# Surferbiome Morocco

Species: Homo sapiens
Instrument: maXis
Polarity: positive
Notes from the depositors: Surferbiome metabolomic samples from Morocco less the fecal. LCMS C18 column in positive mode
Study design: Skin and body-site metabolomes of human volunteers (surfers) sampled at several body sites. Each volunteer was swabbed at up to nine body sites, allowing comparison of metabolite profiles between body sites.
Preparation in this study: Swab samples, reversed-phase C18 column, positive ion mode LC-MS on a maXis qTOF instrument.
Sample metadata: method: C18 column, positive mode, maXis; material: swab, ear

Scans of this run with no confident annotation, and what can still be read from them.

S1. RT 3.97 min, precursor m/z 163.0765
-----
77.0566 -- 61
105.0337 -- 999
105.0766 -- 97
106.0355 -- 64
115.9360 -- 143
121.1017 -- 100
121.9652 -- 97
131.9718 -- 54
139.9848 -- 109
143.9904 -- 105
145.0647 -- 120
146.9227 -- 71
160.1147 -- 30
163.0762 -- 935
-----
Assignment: C10H11O2+; most likely C10H10O2 as [M+H]+. No structure assigned. Estimated probability 0.79.
Candidates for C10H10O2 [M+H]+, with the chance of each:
  1-cyclopenta-2,4-dien-1-ylidene-5-hydroxypent-3-en-2-one, O=C(C=CCO)C=C1C=CC=C1, p=0.17
  Benzoylacetone, CC(=O)CC(=O)c1ccccc1, p=0.16
  1-(7-methoxycyclohepta-1,3,4,6-tetraen-1-yl)ethanone, COC1=CC=C=CC=C1C(C)=O, p=0.08
  Allyl benzoate, C=CCOC(=O)c1ccccc1, p=0.06
  not listed, p=0.53
Annotated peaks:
  105.0337 C7H5O+ (loss of C3H6O)
  145.0647 C10H9O+ (loss of H2O)
  163.0762 C10H11O2+ precursor

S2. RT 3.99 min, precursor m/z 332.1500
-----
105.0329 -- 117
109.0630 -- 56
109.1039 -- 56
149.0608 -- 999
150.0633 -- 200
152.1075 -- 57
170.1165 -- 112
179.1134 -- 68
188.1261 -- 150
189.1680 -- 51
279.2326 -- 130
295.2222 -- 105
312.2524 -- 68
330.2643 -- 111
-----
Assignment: Tentative composition C18H22NO5+. A better scan would help confirm this. Estimated probability 0.83.
Annotated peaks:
  105.0329 C7H5O+
  149.0608 C9H9O2+ (loss of C9H13NO3)
  152.1075 C9H14NO+ (loss of C9H8O4)

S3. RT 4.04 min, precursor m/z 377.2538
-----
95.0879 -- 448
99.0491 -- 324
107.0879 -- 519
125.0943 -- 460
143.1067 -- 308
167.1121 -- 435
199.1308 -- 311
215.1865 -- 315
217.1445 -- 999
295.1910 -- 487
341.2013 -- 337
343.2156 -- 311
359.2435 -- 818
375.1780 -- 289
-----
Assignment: Losses from the precursor: H2O to 359.2435. Fragments with one fitting formula: 107.0879 C8H11+, 95.0879 C7H11+.

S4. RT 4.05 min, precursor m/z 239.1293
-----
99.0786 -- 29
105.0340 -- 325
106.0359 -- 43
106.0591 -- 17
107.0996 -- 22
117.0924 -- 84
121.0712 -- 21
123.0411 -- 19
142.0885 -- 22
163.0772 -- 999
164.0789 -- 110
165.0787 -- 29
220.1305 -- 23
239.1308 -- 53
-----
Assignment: C13H19O4+; most likely C13H18O4 as [M+H]+. No structure assigned. Likely class: Benzene and substituted derivatives. A better scan would help confirm this. Estimated probability 0.93.
Candidates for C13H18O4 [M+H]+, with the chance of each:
  1-(2-hydroxypropoxy)propan-2-yl benzoate, CC(O)COCC(C)OC(=O)c1ccccc1, p=0.17
  1-(1-hydroxypropan-2-yloxy)propan-2-yl benzoate, CC(CO)OCC(C)OC(=O)c1ccccc1, p=0.08
  2-(2-hydroxypropoxy)propyl benzoate, CC(O)COC(C)COC(=O)c1ccccc1, p=0.08
  3-(3-hydroxypropoxy)propyl benzoate, O=C(OCCCOCCCO)c1ccccc1, p=0.05
  2-(1-hydroxypropan-2-yloxy)propyl benzoate, CC(CO)OC(C)COC(=O)c1ccccc1, p=0.04
  not listed, p=0.58
Annotated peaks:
  105.0340 C7H5O+ (loss of C6H14O3)
  117.0924 C6H13O2+ (loss of C7H6O2)
  163.0772 C10H11O2+ (loss of C3H8O2)
  239.1308 C13H19O4+ precursor

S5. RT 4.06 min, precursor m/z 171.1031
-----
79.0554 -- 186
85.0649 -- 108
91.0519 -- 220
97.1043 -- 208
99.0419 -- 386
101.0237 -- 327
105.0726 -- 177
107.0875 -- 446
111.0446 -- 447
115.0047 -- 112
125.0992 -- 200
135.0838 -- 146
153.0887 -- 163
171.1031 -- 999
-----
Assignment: The ion is C9H15O3+. A better scan would help confirm this.

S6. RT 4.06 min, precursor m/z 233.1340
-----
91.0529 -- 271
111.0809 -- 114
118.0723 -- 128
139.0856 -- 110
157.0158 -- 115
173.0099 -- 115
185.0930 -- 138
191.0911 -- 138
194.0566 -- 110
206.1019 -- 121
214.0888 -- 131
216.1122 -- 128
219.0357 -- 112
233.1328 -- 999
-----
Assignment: Tentative composition C18H17+. This spectrum alone may not be enough to confirm it. Much of the strong signal is not assigned to this ion.

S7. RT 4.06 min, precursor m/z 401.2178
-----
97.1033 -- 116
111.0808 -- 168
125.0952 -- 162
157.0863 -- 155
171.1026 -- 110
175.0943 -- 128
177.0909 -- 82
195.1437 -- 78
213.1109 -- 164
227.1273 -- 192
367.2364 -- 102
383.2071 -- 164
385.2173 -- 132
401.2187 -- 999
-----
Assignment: Losses from the precursor: H2O to 383.2071. Fragments with one fitting formula: 97.1033 C7H13+.

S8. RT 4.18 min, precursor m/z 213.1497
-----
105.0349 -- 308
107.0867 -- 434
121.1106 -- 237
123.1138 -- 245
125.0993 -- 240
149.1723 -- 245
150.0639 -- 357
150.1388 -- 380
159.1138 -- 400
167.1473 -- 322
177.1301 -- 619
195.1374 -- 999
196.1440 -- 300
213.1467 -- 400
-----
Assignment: Tentative composition C12H21O3+. Much of the strong signal is not assigned to this ion.
